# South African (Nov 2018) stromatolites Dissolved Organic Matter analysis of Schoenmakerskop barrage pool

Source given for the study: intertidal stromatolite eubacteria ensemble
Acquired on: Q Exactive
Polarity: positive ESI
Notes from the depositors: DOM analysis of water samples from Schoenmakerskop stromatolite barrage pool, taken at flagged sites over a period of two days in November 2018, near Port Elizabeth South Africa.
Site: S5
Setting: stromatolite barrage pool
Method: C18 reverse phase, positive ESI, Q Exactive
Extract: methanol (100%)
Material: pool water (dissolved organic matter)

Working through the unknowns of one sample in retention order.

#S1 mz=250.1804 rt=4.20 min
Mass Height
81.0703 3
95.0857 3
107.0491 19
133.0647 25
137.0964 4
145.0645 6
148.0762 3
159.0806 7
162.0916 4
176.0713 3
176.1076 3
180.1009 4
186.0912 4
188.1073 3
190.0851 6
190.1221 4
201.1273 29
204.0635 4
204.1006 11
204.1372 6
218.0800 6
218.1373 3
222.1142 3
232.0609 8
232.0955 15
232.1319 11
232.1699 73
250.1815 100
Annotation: Tentatively N,O-Didesvenlafaxine, CNCC(c1ccc(O)cc1)C1(O)CCCCC1 (C15H23NO2, [M+H]+).
Structure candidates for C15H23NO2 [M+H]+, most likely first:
N,O-Didesvenlafaxine, CNCC(c1ccc(O)cc1)C1(O)CCCCC1: 0.57
something else: 0.43
Fragment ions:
81.0703 C6H9+ (C9H15NO2 lost)
95.0857 C7H11+ (C8H13NO2 lost)
107.0491 C7H7O+ (C8H17NO lost)
133.0647 C9H9O+ (C6H15NO lost)
137.0964 C9H13O+ (C6H11NO lost)
148.0762 C9H10NO+ (C6H14O lost)
162.0916 C10H12NO+ (C5H12O lost)
180.1009 C10H14NO2+ (C5H10 lost)
188.1073 C12H14NO+ (C3H10O lost)
190.1221 C12H16NO+ (C3H8O lost)
201.1273 C14H17O+ (CH7NO lost)
232.1699 C15H22NO+ (H2O lost)
250.1815 C15H24NO2+ (precursor)

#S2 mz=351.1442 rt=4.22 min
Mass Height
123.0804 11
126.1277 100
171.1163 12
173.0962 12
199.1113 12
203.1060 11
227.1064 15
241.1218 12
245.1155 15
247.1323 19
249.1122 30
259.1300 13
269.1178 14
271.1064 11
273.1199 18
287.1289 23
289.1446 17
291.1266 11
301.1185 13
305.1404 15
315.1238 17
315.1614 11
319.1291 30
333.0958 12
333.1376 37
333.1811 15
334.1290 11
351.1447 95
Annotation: C18H23O7+; most likely C18H22O7 as [M+H]+. No structure assigned.

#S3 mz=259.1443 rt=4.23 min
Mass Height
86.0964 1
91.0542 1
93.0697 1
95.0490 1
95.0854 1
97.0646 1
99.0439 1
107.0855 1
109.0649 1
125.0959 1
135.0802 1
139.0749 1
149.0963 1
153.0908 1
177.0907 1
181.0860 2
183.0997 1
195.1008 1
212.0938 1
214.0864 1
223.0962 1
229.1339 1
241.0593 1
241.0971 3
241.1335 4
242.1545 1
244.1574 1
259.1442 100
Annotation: Ion formula probably C15H19N2O2+.
Fragment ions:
86.0964 C5H12N+ (C10H7NO2 lost)
91.0542 C7H7+ (C8H12N2O2 lost)
93.0697 C7H9+ (C8H10N2O2 lost)
95.0490 C6H7O+ (C9H12N2O lost)
95.0854 C7H11+ (C8H8N2O2 lost)
97.0646 C6H9O+ (C9H10N2O lost)
99.0439 C5H7O2+ (C10H12N2 lost)
107.0855 C8H11+ (C7H8N2O2 lost)
109.0649 C7H9O+ (C8H10N2O lost)
125.0959 C8H13O+ (C7H6N2O lost)
139.0749 C8H11O2+ (C7H8N2 lost)
149.0963 C10H13O+ (C5H6N2O lost)
153.0908 C9H13O2+ (C6H6N2 lost)
177.0907 C11H13O2+ (C4H6N2 lost)
212.0938 C13H12N2O+•
214.0864 C13H12NO2+ (C2H7N lost)
229.1339 C14H17N2O+ (CH2O lost)
241.1335 C15H17N2O+ (H2O lost)
259.1442 C15H19N2O2+ (precursor)

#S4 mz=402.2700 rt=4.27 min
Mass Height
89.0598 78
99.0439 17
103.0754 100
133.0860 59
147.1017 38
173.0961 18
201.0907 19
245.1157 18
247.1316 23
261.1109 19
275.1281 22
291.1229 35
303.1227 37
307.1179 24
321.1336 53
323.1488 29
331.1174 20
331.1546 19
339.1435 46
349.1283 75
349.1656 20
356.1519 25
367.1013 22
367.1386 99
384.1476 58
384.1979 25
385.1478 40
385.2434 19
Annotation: C17H40NO9+; most likely C17H36O9 as [M+NH4]+. No structure assigned.

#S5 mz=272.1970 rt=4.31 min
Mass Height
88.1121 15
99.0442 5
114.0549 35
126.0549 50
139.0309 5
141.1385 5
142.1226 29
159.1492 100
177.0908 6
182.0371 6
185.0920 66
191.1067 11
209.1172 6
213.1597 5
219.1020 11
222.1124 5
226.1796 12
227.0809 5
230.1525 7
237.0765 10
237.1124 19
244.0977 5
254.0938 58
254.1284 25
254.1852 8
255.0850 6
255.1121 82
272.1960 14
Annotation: C13H26N3O3+; most likely C13H25N3O3 as [M+H]+. No structure assigned.
Fragment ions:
88.1121 C5H14N+ (C8H12N2O3 lost)
99.0442 C5H7O2+ (C8H19N3O lost)
114.0549 C5H8NO2+ (C8H18N2O lost)
126.0549 C6H8NO2+ (C7H18N2O lost)
141.1385 C8H17N2+ (C5H9NO3 lost)
142.1226 C8H16NO+ (C5H10N2O2 lost)
159.1492 C8H19N2O+ (C5H7NO2 lost)
185.0920 C8H13N2O3+ (C5H13N lost)
213.1597 C11H21N2O2+ (C2H5NO lost)
272.1960 C13H26N3O3+ (precursor)

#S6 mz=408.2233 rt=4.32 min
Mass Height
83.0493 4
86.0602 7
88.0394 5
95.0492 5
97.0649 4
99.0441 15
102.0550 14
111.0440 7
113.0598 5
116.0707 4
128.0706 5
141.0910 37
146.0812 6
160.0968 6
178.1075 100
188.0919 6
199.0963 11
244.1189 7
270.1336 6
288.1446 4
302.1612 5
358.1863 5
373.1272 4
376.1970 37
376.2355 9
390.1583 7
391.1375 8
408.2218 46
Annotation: Ion formula probably C18H34NO9+.
Fragment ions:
86.0602 C4H8NO+
88.0394 C3H6NO2+
95.0492 C6H7O+
99.0441 C5H7O2+
102.0550 C4H8NO2+
111.0440 C6H7O2+
113.0598 C6H9O2+
128.0706 C6H10NO2+
141.0910 C8H13O2+
146.0812 C6H12NO3+
160.0968 C7H14NO3+
178.1075 C7H16NO4+
188.0919 C8H14NO4+
199.0963 C10H15O4+
358.1863 C17H28NO7+ (CH6O2 lost)
376.1970 C17H30NO8+ (CH4O lost)
408.2218 C18H34NO9+ (precursor)

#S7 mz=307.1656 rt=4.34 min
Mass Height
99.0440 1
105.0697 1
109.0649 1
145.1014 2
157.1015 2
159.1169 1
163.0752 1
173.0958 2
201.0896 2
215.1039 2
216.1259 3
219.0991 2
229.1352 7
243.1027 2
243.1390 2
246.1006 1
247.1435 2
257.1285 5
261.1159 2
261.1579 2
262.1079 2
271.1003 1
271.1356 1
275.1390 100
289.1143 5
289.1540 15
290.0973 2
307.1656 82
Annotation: C16H23N2O4+; most likely C16H22N2O4 as [M+H]+. No structure assigned.
Fragment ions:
257.1285 C15H17N2O2+ (CH6O2 lost)
275.1390 C15H19N2O3+ (CH4O lost)
289.1540 C16H21N2O3+ (H2O lost)
307.1656 C16H23N2O4+ (precursor)

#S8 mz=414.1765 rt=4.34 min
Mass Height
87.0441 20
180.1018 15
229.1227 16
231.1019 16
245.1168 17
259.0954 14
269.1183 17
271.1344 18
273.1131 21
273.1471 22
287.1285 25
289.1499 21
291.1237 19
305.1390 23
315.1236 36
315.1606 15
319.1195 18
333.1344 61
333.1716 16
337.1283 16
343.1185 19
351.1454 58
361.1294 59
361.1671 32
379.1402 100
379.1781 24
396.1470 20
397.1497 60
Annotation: C19H28NO9+; most likely C19H24O9 as [M+NH4]+. No structure assigned.

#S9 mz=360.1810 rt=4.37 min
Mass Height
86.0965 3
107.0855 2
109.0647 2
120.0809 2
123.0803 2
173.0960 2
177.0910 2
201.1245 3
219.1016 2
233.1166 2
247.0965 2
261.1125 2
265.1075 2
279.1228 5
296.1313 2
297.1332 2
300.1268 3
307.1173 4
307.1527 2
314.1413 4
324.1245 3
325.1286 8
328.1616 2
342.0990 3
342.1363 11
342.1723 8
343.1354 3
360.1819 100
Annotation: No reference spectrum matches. No confident formula. Fragments with one fitting formula: 120.0809 C8H10N+, 109.0647 C7H9O+, 107.0855 C8H11+, 86.0965 C5H12N+. Often a marker: 120.0809 (phenylalanine immonium), 86.0965 (leucine or isoleucine immonium); isomers are possible.

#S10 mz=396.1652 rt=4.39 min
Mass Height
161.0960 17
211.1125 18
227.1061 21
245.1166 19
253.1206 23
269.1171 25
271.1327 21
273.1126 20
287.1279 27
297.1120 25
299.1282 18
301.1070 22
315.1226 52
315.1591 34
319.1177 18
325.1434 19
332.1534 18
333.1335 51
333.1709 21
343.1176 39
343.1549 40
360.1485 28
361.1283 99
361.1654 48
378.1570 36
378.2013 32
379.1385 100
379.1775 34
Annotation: C19H26NO8+; most likely C19H22O8 as [M+NH4]+. No structure assigned.
Fragment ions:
161.0960 C11H13O+
211.1125 C15H15O+ (C4H11NO7 lost)
227.1061 C15H15O2+ (C4H11NO6 lost)
245.1166 C15H17O3+ (C4H9NO5 lost)
269.1171 C17H17O3+ (C2H9NO5 lost)
271.1327 C17H19O3+ (C2H7NO5 lost)
273.1126 C16H17O4+ (C3H9NO4 lost)
287.1279 C17H19O4+ (C2H7NO4 lost)
297.1120 C18H17O4+ (CH9NO4 lost)
299.1282 C18H19O4+ (CH7NO4 lost)
301.1070 C17H17O5+ (C2H9NO3 lost)
315.1226 C18H19O5+ (CH7NO3 lost)
319.1177 C17H19O6+ (C2H7NO2 lost)
333.1335 C18H21O6+ (CH5NO2 lost)
343.1176 C19H19O6+ (2 H2O + NH3 lost)
361.1283 C19H21O7+ (H2O + NH3 lost)
379.1385 C19H23O8+ (NH3 lost)

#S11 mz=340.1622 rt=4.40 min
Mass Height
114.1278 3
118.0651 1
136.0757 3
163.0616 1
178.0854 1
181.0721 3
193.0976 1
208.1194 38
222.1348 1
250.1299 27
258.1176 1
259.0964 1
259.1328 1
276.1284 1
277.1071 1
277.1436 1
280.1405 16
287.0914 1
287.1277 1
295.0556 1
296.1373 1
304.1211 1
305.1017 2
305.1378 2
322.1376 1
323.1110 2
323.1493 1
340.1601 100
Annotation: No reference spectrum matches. No confident formula. Precursor loses C2H4O2 to 280.1405, C5H8O4 to 208.1194. Fragments with one fitting formula: 136.0757 C8H10NO+, 114.1278 C7H16N+.

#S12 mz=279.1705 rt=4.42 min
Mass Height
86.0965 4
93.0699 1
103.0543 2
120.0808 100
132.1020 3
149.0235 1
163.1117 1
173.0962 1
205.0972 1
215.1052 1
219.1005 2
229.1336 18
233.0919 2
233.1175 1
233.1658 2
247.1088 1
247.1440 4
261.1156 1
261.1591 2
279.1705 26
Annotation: [M+H]+ of C15H22N2O3; a weak lead is H-Phe-Leu-OH, CC(C)CC(NC(=O)C(N)Cc1ccccc1)C(=O)O or something close to it. Class: Carboxylic acids and derivatives.
Fragment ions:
120.0808 C8H10N+ (C7H13NO3 lost)
229.1336 C14H17N2O+ (CH6O2 lost)
247.1440 C14H19N2O2+ (CH4O lost)
279.1705 C15H23N2O3+ (precursor)

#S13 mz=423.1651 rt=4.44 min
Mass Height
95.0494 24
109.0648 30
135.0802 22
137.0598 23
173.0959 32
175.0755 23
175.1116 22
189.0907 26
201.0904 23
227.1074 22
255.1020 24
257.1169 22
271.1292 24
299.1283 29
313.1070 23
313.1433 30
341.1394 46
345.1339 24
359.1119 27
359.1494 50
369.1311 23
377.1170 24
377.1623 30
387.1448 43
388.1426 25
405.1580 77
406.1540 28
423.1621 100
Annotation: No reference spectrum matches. No confident formula. Precursor loses 2 H2O to 387.1448, CH2O2 + H2O to 359.1494. Fragments with one fitting formula: 137.0598 C8H9O2+, 109.0648 C7H9O+, 95.0494 C6H7O+.

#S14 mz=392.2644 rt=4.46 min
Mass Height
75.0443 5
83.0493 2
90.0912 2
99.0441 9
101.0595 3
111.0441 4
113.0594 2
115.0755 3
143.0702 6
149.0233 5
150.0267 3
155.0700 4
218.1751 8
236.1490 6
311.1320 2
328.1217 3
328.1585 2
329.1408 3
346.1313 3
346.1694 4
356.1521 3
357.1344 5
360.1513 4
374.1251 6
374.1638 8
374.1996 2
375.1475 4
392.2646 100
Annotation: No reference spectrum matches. No confident formula. Fragments with one fitting formula: 155.0700 C8H11O3+, 143.0702 C7H11O3+, 115.0755 C6H11O2+, 113.0594 C6H9O2+, 111.0441 C6H7O2+, 101.0595 C5H9O2+, 99.0441 C5H7O2+, 90.0912 C4H12NO+, 83.0493 C5H7O+, 75.0443 C3H7O2+.

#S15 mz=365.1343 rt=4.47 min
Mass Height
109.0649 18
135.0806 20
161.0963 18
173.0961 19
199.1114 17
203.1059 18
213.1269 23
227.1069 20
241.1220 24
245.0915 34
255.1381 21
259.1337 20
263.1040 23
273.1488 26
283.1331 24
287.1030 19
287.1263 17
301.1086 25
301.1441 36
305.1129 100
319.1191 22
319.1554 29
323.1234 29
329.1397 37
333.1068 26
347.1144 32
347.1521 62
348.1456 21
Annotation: C17H21N2O7+; most likely C17H20N2O7 as [M+H]+. No structure assigned. A better scan would help confirm this.
Fragment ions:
109.0649 C7H9O+
161.0963 C11H13O+
173.0961 C12H13O+ (C5H8N2O6 lost)
199.1114 C14H15O+ (C3H6N2O6 lost)
203.1059 C13H15O2+ (C4H6N2O5 lost)
213.1269 C15H17O+ (C2H4N2O6 lost)
227.1069 C15H15O2+ (C2H6N2O5 lost)
241.1220 C16H17O2+ (CH4N2O5 lost)
245.0915 C13H13N2O3+ (C4H8O4 lost)
259.1337 C16H19O3+ (CH2N2O4 lost)
287.1030 C15H15N2O4+ (C2H6O3 lost)
305.1129 C15H17N2O5+ (C2H4O2 lost)
323.1234 C15H19N2O6+ (C2H2O lost)

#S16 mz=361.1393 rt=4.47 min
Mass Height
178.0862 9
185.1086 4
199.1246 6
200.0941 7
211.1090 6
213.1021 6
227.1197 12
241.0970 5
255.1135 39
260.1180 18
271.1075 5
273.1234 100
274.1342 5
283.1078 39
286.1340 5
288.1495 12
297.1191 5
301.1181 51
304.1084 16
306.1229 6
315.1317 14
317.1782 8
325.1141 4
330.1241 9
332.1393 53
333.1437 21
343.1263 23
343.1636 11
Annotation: Ion formula probably C18H21N2O6+.
Fragment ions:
178.0862 C10H12NO2+ (C8H9NO4 lost)
213.1021 C13H13N2O+ (C5H8O5 lost)
241.0970 C14H13N2O2+ (C4H8O4 lost)
255.1135 C15H15N2O2+ (C3H6O4 lost)
271.1075 C15H15N2O3+ (C3H6O3 lost)
273.1234 C15H17N2O3+ (C3H4O3 lost)
283.1078 C16H15N2O3+ (C2H6O3 lost)
301.1181 C16H17N2O4+ (C2H4O2 lost)

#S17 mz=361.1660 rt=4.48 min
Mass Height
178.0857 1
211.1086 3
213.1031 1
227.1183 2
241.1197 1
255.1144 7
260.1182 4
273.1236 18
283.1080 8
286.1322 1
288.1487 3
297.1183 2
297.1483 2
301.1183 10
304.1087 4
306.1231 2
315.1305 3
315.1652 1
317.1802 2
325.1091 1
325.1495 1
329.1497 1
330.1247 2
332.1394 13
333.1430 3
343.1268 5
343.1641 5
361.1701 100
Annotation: Likely metal adduct ion.

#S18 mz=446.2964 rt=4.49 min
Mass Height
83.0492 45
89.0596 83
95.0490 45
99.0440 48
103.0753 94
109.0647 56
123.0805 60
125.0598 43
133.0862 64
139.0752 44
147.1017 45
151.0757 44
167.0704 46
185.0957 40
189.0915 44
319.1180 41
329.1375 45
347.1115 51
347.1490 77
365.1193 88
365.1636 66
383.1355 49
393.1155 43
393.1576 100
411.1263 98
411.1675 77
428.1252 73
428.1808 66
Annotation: Ion formula C19H44NO10+; adduct and structure open. A better scan would help confirm this.
Fragment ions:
83.0492 C5H7O+
89.0596 C4H9O2+
95.0490 C6H7O+
99.0440 C5H7O2+
103.0753 C5H11O2+
109.0647 C7H9O+
125.0598 C7H9O2+
133.0862 C6H13O3+
139.0752 C8H11O2+
147.1017 C7H15O3+
151.0757 C9H11O2+
167.0704 C9H11O3+
185.0957 C13H13O+
189.0915 C12H13O2+

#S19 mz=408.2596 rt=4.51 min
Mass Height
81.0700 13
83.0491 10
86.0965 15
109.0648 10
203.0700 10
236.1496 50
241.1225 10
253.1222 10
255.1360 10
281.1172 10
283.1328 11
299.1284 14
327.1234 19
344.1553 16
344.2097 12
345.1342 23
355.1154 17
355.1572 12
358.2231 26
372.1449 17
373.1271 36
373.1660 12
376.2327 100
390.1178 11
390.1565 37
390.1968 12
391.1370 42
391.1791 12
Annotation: Ion formula probably C19H38NO8+. This spectrum alone may not be enough to confirm it.
